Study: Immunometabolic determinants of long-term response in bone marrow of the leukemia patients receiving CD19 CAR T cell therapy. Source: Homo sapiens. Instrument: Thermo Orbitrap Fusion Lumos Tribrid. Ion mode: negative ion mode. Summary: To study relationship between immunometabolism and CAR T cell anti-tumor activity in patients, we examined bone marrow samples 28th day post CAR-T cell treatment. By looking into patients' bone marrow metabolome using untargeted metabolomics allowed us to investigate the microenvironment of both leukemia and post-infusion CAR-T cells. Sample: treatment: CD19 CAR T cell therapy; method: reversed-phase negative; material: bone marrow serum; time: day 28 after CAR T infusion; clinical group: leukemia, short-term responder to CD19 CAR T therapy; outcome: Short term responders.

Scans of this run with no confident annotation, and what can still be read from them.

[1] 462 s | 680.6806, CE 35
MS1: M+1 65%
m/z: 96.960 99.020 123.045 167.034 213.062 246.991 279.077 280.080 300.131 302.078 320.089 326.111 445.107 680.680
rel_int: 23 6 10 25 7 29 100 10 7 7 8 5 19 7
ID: Unassigned.

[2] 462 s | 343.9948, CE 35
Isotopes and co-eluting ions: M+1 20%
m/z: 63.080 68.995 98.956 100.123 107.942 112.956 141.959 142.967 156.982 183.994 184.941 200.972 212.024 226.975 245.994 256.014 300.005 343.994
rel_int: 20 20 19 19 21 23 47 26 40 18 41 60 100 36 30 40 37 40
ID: Likely inorganic or metal-containing ion.

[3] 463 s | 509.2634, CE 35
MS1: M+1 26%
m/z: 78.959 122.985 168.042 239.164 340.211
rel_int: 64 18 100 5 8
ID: Formula candidates: C22H42N2O9P- 0.31.
